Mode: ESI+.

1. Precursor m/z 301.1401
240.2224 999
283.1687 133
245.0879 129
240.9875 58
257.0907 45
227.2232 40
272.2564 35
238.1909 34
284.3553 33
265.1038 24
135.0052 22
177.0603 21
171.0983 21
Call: Ion formula probably C16H22NaO4+. This scan alone may not settle the call. Observed at 12.9 min.

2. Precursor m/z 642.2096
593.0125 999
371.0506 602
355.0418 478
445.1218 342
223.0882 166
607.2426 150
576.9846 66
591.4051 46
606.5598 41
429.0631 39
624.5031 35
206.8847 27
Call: Likely siloxane background ion. This scan alone may not settle the call. Estimated probability 0.93. Observed at 13.0 min.

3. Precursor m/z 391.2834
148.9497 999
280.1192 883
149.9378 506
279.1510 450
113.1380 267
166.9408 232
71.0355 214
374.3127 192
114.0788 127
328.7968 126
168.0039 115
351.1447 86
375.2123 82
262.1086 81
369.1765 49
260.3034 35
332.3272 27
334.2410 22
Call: Ion formula probably C24H39O4+. This scan alone may not settle the call. Some main peaks are unassigned, so the spectrum may be mixed. Observed at 12.7 min.

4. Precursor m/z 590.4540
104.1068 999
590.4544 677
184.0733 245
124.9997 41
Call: A weak lead: LPC O-24:2, C32H64NO6P, [M+H]+. Estimated probability 0.67. Observed at 12.7 min.
Fragment ions: 104.1068 C5H14NO+ | 124.9997 C2H6O4P+ | 184.0733 C5H15NO4P+ | 590.4544 precursor

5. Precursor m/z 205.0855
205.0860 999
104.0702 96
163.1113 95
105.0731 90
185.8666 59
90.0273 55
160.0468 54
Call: Ion formula probably C12H13O3+. This scan alone may not settle the call. Observed at 12.7 min.

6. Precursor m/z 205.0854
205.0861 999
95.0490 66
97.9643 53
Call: Ion formula probably C12H13O3+. This scan alone may not settle the call. Estimated probability 0.88. Observed at 12.4 min.
Fragment ions: 95.0490 C6H7O+ | 205.0861 precursor
Possible structures for C12H12O3 [M+H]+ (probability): 2-hydroxy-5-propan-2-ylindene-1,3-dione, CC(C)c1ccc2c(c1)C(=O)C(O)C2=O, p=9% | 6-acetyl-2,3,5,8-tetrahydronaphthalene-1,4-dione, CC(=O)C1=CCC2=C(C1)C(=O)CCC2=O, p=4% | 2,6-dimethyl-1-oxo-2,3-dihydroindene-4-carboxylic acid, Cc1cc(C(=O)O)c2c(c1)C(=O)C(C)C2, p=3% | other, p=84%

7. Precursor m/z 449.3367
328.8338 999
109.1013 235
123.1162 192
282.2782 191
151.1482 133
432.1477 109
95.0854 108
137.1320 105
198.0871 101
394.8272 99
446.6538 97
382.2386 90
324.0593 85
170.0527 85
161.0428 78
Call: Ion formula C26H45N2O4+; adduct and structure open. This scan alone may not settle the call. Observed at 12.4 min.

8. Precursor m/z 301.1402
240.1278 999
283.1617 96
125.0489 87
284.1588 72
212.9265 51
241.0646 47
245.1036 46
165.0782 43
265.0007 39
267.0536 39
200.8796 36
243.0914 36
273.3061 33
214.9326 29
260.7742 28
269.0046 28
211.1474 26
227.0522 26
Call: Ion formula C16H22NaO4+; adduct and structure open. This ion alone may not settle the call. Observed at 12.5 min.

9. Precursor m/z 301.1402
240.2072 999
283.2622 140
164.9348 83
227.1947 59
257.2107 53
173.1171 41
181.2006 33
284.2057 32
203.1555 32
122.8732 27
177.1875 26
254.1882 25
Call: Ion formula probably C16H22NaO4+. This scan alone may not settle the call. Observed at 12.6 min.

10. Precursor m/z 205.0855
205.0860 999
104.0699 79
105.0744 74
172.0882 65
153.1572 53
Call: Ion formula probably C12H13O3+. This scan alone may not settle the call. Observed at 13.0 min.

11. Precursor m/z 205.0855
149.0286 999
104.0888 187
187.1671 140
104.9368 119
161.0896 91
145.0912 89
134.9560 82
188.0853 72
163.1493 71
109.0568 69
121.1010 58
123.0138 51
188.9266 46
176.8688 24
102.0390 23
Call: Ion formula probably C12H13O3+. This scan alone may not settle the call. Some main peaks are unassigned, so the spectrum may be mixed. Observed at 12.7 min.

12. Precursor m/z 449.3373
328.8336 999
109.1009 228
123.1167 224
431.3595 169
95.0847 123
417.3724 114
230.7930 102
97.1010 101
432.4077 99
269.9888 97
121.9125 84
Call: Ion formula probably C26H45N2O4+. This scan alone may not settle the call. Observed at 12.6 min.

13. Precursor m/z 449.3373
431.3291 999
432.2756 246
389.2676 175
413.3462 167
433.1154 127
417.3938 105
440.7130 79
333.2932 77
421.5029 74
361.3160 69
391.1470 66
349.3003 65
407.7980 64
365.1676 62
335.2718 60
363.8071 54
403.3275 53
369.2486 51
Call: Ion formula probably C26H45N2O4+. This scan alone may not settle the call. Observed at 12.6 min.

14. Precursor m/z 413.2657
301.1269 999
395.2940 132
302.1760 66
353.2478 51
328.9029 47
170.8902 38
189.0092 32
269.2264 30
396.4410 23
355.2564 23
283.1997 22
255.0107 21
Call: Ion formula probably C24H38NaO4+. This ion alone may not settle the call. Observed at 12.6 min.

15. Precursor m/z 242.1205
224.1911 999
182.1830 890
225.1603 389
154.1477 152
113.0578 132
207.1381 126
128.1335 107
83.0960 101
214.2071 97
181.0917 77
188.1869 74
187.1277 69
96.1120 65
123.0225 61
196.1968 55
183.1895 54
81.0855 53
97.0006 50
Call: Ion formula probably C12H20NO2S+. This scan alone may not settle the call. Some main peaks are unassigned, so the spectrum may be mixed. Observed at 12.6 min.

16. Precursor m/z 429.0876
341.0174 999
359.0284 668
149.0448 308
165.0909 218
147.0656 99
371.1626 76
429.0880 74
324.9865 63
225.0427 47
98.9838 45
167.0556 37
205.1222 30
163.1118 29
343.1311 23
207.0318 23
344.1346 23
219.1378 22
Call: Likely siloxane background ion. Estimated probability 0.95. Observed at 12.8 min.

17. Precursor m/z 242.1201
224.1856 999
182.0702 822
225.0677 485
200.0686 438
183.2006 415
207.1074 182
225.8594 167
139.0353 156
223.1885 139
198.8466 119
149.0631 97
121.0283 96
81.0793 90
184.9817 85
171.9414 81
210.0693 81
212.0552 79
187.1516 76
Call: Ion formula probably C12H20NO2S+. This scan alone may not settle the call. Some main peaks are unassigned, so the spectrum may be mixed. Observed at 12.4 min.

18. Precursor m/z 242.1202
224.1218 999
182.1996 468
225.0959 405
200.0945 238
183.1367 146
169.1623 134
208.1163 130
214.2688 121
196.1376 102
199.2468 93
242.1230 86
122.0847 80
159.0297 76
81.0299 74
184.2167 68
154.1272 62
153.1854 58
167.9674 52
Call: Ion formula probably C12H20NO2S+. This scan alone may not settle the call. Some main peaks are unassigned, so the spectrum may be mixed. Observed at 12.9 min.

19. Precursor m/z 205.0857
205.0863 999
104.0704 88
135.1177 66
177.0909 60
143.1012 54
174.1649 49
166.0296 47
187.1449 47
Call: Ion formula probably C12H13O3+. This scan alone may not settle the call. Observed at 12.5 min.

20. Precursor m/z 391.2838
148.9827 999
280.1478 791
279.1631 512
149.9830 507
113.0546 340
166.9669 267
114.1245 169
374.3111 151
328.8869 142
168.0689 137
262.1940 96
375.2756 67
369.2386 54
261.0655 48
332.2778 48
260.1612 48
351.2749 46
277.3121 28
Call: Ion formula probably C24H39O4+. This scan alone may not settle the call. Some main peaks are unassigned, so the spectrum may be mixed. Observed at 12.5 min.

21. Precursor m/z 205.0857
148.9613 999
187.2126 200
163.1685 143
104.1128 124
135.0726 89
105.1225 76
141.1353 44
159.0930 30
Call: Ion formula probably C12H13O3+. This scan alone may not settle the call. Some main peaks are unassigned, so the spectrum may be mixed. Observed at 12.5 min.

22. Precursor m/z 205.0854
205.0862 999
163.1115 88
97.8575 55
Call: Ion formula probably C12H13O3+. This scan alone may not settle the call. Observed at 12.8 min.

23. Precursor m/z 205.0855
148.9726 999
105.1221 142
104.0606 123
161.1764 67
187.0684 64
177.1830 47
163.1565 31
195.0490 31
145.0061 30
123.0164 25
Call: Ion formula probably C12H13O3+. This scan alone may not settle the call. Some main peaks are unassigned, so the spectrum may be mixed. Observed at 13.0 min.

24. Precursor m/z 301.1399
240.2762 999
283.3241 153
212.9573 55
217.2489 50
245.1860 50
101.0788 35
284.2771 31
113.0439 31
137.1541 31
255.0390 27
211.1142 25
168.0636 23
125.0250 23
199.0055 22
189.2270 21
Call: Ion formula C16H22NaO4+; adduct and structure open. This ion alone may not settle the call. Observed at 13.1 min.

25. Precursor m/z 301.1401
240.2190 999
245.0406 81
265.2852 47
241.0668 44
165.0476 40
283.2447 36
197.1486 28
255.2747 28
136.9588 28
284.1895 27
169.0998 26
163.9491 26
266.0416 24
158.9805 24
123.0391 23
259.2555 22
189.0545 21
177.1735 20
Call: Ion formula probably C16H22NaO4+. This scan alone may not settle the call. Observed at 12.8 min.

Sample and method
Species: Homo sapiens
Instrument: LTQ Velos ETD
Method: LC-MS/MS lipidomics, positive mode
Material: blood plasma
Clinical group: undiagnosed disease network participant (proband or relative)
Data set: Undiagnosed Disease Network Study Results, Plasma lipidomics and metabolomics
